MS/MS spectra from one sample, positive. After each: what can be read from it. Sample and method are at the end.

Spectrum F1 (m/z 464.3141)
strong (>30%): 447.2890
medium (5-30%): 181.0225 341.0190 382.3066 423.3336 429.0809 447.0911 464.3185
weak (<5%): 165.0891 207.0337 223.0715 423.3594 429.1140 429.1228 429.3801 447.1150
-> Neutral losses: NH3 to 447.2890. Tentative formulas, best first: C22H46N3O5S+ 0.12. RT = 3.8 min

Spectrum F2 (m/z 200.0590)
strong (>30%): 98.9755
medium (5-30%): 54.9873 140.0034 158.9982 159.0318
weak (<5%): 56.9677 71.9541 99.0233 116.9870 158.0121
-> Likely calcium adduct ion: CaC7H14NO3+. Confidence 0.58. RT = 3.4 min

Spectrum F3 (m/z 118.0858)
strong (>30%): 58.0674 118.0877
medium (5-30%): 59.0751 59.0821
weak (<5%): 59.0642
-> Composition C5H12NO2+; not identified further. RT = 3.6 min

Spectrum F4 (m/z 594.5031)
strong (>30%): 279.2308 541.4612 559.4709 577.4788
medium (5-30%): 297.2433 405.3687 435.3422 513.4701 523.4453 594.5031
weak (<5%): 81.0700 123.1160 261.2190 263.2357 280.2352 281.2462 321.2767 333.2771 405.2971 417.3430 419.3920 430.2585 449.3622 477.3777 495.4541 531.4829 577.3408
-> Ion C36H68NO5+, likely [M+NH4]+ of C36H64O5; structure open. Confidence 0.85. RT = 3.7 min.
Fragment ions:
  m/z 279.2308 C18H31O2+
  m/z 297.2433 C18H33O3+
  m/z 513.4701 C35H61O2+ loss of CH7NO3
  m/z 541.4612 C36H61O3+ loss of 2 H2O + NH3
  m/z 559.4709 C36H63O4+ loss of H2O + NH3

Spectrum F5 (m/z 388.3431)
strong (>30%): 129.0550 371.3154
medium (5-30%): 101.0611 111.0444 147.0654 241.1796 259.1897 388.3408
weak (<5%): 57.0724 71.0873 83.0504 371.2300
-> [M+NH4]+ of C22H42O4; best candidate, uncertain: Di(2-ethylhexyl) adipate, CCCCC(CC)COC(=O)CCCCC(=O)OCC(CC)CCCC. Class: Fatty Acyls. Confidence 0.66. RT = 3.6 min.
Candidates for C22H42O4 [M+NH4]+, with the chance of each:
  Di(2-ethylhexyl) adipate, CCCCC(CC)COC(=O)CCCCC(=O)OCC(CC)CCCC (66%)
  Dioctyl adipate, CCCCCCCCOC(=O)CCCCC(=O)OCCCCCCCC (7%)
  not listed (27%)
Fragment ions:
  m/z 101.0611 C5H9O2+
  m/z 111.0444 C6H7O2+
  m/z 129.0550 C6H9O3+
  m/z 147.0654 C6H11O4+
  m/z 259.1897 C14H27O4+
  m/z 371.3154 C22H43O4+ loss of NH3
  m/z 388.3408 C22H46NO4+ (precursor)

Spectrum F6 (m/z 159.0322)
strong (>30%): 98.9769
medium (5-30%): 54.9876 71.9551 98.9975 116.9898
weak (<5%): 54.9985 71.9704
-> Reads as inorganic or metal-containing ion. Confidence 0.80. RT = 3.8 min

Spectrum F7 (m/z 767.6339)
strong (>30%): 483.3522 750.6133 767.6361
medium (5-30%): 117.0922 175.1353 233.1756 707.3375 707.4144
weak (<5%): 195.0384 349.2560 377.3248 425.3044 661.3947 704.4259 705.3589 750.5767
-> Neutral losses: NH3 to 750.6133. By mass alone: 117.0922 C6H13O2+. RT = 4.1 min

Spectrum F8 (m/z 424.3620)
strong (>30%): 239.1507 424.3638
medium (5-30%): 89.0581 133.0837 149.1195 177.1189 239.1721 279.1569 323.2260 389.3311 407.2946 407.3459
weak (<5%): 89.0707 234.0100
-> Tentatively Laureth-5, CCCCCCCCCCCCOCCOCCOCCOCCOCCO or a related isomer (C22H46O6, [M+NH4]+). RT = 3.6 min

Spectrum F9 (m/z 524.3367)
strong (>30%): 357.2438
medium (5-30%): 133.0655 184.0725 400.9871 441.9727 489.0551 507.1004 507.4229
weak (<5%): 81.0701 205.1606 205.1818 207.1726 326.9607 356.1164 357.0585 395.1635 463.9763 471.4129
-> Tentative formulas, best first: C32H46NO5+ 0.21. RT = 3.9 min

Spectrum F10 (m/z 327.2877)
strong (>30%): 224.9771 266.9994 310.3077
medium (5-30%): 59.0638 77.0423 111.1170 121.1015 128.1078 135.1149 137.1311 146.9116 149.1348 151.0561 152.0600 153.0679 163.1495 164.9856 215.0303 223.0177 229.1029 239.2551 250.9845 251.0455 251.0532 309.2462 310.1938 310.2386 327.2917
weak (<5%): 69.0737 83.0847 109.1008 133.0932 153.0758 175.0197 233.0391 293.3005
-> Ion formula probably C20H39O3+. This spectrum alone may not be enough to confirm it. RT = 3.8 min

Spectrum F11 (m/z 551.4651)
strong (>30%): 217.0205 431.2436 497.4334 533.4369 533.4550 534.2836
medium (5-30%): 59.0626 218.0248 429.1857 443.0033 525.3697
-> Neutral losses: H2O to 533.4550, 3 H2O to 497.4334. RT = 3.4 min

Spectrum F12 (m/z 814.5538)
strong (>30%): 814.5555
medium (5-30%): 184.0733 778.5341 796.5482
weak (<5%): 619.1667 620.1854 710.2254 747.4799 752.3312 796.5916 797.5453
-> Neutral losses: H2O to 796.5482, 2 H2O to 778.5341. RT = 3.8 min

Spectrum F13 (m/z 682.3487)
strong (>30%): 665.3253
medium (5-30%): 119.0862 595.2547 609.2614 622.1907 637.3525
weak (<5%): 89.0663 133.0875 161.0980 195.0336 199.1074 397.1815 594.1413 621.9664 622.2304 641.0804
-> Neutral losses: NH3 to 665.3253. By mass alone: 119.0862 C9H11+. Tentative formulas, best first: C40H48N3O7+ 0.32. RT = 3.4 min

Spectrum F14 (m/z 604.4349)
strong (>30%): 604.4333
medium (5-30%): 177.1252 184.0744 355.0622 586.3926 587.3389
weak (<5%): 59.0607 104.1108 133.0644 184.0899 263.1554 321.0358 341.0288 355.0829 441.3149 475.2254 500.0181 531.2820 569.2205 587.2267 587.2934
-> Composition C32H63NO7P+; not identified further. This scan alone may not settle the call. RT = 3.7 min

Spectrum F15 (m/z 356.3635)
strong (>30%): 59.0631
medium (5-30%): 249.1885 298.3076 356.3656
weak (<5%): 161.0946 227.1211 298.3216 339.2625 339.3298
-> Ion formula probably C21H46N3O+. This ion alone may not settle the call. Some main peaks are unassigned, so the spectrum may be mixed. RT = 3.7 min

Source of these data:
This injection: method: positive ion mode; run type: pooled QC
Project: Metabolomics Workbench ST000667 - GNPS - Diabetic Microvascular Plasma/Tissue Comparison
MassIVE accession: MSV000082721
